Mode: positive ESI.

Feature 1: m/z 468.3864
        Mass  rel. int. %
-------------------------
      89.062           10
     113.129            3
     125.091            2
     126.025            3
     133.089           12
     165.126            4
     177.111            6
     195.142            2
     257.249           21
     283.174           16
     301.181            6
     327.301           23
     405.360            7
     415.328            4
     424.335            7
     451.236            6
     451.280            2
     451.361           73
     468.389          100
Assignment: Ion C24H54NO7+, likely [M+NH4]+ of C24H50O7; structure open. Likely class: Organooxygen compounds. A better scan would help confirm this. (p = 0.91). Elutes at 1.8 min.
Annotated peaks: 257.249 C16H33O2+; 283.174 C12H27O7+; 405.360 C23H49O5+; 451.361 C24H51O7+; 468.389 C24H54NO7+ (precursor)
Ranked candidates for C24H50O7 [M+NH4]+: Hexaethylene glycol monododecyl ether, CCCCCCCCCCCCOCCOCCOCCOCCOCCOCCO (41%); CCCCCCCCCCC(C)OCCOCCOCCOCCOCCOCCO (in silico) (4%); CCCCCCCC(CCCC)OCCOCCOCCOCCOCCOCCO (3%); other (52%)

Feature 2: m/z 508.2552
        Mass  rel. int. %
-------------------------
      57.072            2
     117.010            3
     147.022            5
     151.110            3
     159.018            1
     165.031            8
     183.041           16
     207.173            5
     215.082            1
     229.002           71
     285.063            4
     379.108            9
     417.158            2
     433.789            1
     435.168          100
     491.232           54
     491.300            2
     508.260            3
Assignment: Ion formula probably C23H44NO7P2+. (p = 0.57). Elutes at 1.8 min.
Annotated peaks: 147.022 C5H8O3P+; 165.031 C5H10O4P+; 229.002 C5H11O6P2+; 379.108 C15H25O7P2+; 435.168 C19H33O7P2+; 491.232 C23H41O7P2+; 508.260 C23H44NO7P2+ (precursor)

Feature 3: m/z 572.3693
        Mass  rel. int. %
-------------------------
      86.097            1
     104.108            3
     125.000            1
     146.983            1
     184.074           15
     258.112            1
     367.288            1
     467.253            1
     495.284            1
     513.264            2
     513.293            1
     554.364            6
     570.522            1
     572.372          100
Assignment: Tentatively the lipid LPC 22:4 (C30H54NO7P, [M+H]+). (p = 0.51). Elutes at 1.9 min.
Annotated peaks: 86.097 C5H12N+; 104.108 C5H14NO+; 125.000 C2H6O4P+; 184.074 C5H15NO4P+; 495.284 C27H44O6P+; 554.364 C30H53NO6P+; 572.372 C30H55NO7P+ (precursor)

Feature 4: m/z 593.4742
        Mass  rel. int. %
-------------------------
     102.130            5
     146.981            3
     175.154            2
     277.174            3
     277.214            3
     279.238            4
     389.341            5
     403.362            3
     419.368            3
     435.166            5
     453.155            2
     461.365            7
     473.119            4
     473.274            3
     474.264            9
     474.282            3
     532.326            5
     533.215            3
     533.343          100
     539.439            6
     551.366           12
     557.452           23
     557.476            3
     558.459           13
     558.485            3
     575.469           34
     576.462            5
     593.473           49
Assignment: The ion is C36H65O6+. A better scan would help confirm this. Elutes at 1.9 min.

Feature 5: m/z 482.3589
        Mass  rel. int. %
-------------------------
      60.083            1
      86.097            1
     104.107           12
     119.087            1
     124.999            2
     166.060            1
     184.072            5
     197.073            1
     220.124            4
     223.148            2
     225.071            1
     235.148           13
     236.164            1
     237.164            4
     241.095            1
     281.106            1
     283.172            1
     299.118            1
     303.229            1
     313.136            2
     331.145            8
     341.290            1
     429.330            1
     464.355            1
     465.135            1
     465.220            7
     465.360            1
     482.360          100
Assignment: The ion is C24H53NO6P+. Elutes at 1.9 min.

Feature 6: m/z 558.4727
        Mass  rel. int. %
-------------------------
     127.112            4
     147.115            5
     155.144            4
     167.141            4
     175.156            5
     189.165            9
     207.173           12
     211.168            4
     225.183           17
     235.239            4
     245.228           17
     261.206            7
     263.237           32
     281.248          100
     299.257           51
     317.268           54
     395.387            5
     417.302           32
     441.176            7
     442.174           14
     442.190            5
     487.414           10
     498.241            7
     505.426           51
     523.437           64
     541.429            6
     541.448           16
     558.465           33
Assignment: Ion formula probably C32H64NO6+. (p = 0.89). Elutes at 1.9 min.
Annotated peaks: 127.112 C8H15O+; 155.144 C10H19O+; 189.165 C14H21+; 207.173 C14H23O+; 211.168 C13H23O2+; 245.228 C18H29+; 261.206 C14H29O4+; 263.237 C18H31O+; 281.248 C18H33O2+; 299.257 C18H35O3+; 317.268 C18H37O4+; 395.387 C26H51O2+; 487.414 C32H55O3+; 505.426 C32H57O4+; 523.437 C32H59O5+; 541.448 C32H61O6+

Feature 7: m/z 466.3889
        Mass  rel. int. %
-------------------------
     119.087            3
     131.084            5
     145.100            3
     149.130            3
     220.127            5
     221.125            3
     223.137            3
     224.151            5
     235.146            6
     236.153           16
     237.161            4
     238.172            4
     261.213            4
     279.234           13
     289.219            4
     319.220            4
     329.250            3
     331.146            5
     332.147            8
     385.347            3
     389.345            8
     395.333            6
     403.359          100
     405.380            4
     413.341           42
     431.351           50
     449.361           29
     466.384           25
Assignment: Tentatively the lipid FA 28:4;O2 (C28H48O4, [M+NH4]+). (p = 0.57). Elutes at 1.9 min.
Annotated peaks: 279.234 C18H31O2+; 395.333 C28H43O+; 403.359 C27H47O2+; 413.341 C28H45O2+; 431.351 C28H47O3+; 449.361 C28H49O4+; 466.384 C28H52NO4+ (precursor)

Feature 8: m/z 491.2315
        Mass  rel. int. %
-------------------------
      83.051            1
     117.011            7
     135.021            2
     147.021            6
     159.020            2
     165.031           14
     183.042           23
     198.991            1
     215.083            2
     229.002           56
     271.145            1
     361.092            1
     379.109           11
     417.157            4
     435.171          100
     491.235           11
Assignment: Ion formula probably C23H41O7P2+. Likely class: Benzene and substituted derivatives. (p = 0.59). Elutes at 2.0 min.
Annotated peaks: 147.021 C5H8O3P+; 165.031 C5H10O4P+; 229.002 C5H11O6P2+; 379.109 C15H25O7P2+; 435.171 C19H33O7P2+; 491.235 C23H41O7P2+ (precursor)

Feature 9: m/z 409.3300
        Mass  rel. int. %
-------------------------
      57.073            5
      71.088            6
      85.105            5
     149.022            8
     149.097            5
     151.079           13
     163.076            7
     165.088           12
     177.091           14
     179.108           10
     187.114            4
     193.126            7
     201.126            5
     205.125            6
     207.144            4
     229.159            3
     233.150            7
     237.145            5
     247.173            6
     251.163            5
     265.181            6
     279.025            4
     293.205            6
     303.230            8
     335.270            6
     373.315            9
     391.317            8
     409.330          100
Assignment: Ion formula probably C25H45O4+. A better scan would help confirm this. Elutes at 2.0 min.

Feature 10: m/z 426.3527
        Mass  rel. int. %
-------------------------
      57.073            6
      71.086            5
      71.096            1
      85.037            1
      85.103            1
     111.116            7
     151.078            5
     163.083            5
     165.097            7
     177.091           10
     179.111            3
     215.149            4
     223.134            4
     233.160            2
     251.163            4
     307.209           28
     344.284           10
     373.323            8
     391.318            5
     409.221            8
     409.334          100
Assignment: Small ions: 111.116 C8H15+, 71.086 C5H11+. Elutes at 2.1 min.

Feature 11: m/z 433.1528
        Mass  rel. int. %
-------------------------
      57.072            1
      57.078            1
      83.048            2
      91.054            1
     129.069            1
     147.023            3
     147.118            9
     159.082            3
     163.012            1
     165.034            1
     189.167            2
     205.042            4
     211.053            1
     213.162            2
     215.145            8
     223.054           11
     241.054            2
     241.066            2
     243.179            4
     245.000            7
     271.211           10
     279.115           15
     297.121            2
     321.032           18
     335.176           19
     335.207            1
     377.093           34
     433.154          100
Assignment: Mass differences fit C4H8 to 377.093. Small ions: 147.118 C11H15+. Elutes at 2.1 min.

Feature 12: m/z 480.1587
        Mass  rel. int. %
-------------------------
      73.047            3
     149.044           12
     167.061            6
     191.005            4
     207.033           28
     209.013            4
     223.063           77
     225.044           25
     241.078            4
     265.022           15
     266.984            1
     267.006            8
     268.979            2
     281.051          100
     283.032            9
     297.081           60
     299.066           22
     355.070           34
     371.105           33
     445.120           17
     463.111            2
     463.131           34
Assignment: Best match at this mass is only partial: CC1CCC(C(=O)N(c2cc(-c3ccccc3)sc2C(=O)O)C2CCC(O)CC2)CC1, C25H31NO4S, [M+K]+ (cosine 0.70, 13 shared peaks). Elutes at 2.1 min.

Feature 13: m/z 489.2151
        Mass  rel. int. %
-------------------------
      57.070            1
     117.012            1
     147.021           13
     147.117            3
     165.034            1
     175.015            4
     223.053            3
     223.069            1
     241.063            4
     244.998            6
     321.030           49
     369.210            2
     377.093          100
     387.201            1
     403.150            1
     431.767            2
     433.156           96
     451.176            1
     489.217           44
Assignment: Ion formula probably C23H39O7P2+. This ion alone may not settle the call. (p = 0.80). Elutes at 2.1 min.
Annotated peaks: 147.021 C5H8O3P+; 244.998 C5H11O7P2+; 321.030 C11H15O7P2+; 377.093 C15H23O7P2+; 433.156 C19H31O7P2+; 489.217 C23H39O7P2+ (precursor)

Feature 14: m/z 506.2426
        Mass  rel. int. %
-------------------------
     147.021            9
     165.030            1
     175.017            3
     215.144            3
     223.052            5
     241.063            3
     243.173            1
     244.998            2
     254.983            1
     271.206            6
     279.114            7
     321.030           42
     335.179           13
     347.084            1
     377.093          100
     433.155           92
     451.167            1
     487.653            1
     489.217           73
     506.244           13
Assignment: Ion C23H42NO7P2+, likely [M+NH4]+ of C23H38O7P2; structure open. (p = 0.81). Elutes at 2.1 min.
Annotated peaks: 147.021 C5H8O3P+; 223.052 C11H12O3P+; 271.206 C19H27O+; 321.030 C11H15O7P2+; 335.179 C19H28O3P+; 377.093 C15H23O7P2+; 433.155 C19H31O7P2+; 489.217 C23H39O7P2+; 506.244 C23H42NO7P2+ (precursor)
Ranked candidates for C23H38O7P2 [M+NH4]+: CC(C)(C)c1cc(C(C)(C)C)c(OP2OCC3(CO2)COP(=O)(O)OC3)c(C(C)(C)C)c1 (in silico) (18%); other (82%)

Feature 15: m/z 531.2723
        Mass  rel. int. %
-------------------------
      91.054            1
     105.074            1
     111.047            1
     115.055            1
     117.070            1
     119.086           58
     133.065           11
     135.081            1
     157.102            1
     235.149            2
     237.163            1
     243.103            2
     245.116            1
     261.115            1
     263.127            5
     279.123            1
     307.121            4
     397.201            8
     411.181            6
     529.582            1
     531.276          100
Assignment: Ion formula probably C33H39O6+. This ion alone may not settle the call. (p = 0.88). Elutes at 2.1 min.
Annotated peaks: 119.086 C9H11+; 133.065 C9H9O+; 235.149 C18H19+; 243.103 C15H15O3+; 263.127 C15H19O4+; 397.201 C24H29O5+; 411.181 C24H27O6+; 531.276 C33H39O6+ (precursor)

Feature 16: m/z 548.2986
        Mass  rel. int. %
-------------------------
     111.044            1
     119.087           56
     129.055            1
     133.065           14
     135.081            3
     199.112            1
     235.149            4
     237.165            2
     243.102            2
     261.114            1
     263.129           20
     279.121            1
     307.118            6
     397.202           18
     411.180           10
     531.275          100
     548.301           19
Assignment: Ion C33H42NO6+, likely [M+NH4]+ of C33H38O6; structure open. (p = 0.90). Elutes at 2.1 min.
Annotated peaks: 119.087 C9H11+; 133.065 C9H9O+; 263.129 C15H19O4+; 307.118 C16H19O6+; 397.202 C24H29O5+; 411.180 C24H27O6+; 531.275 C33H39O6+; 548.301 C33H42NO6+ (precursor)

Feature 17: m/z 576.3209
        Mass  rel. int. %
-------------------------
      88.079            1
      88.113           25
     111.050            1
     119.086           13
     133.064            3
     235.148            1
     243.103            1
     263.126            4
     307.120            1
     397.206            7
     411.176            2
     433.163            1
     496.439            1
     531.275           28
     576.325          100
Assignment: Small ions: 119.086 C9H11+, 88.113 C5H14N+. Elutes at 2.1 min.

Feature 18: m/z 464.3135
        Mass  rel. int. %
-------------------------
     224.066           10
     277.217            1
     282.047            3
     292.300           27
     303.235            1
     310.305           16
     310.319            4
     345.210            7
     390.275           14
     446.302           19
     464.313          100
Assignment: Tentatively the lipid LPE O-18:2 (C23H46NO6P, [M+H]+). A better scan would help confirm this. (p = 0.69). Elutes at 2.2 min.
Annotated peaks: 292.300 C20H38N+; 390.275 C20H41NO4P+; 446.302 C23H45NO5P+; 464.313 C23H47NO6P+ (precursor)

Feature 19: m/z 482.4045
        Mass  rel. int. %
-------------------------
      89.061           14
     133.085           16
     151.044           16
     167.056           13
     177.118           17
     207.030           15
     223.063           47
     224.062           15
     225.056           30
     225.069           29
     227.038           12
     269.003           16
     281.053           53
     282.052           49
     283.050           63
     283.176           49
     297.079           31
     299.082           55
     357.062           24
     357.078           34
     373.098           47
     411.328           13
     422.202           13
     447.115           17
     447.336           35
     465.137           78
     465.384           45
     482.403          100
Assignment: The ion is C25H56NO7+. A better scan would help confirm this. Some main peaks are unassigned, so the spectrum may be mixed. Elutes at 2.2 min.

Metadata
Organism or sample type: Homo sapiens
Time: visit 1
Material: plasma
Clinical group: metabolic syndrome
Project: Metabolomics Workbench ST000663 - GNPS - Metabolic Syndrome Plasma Lipidomics
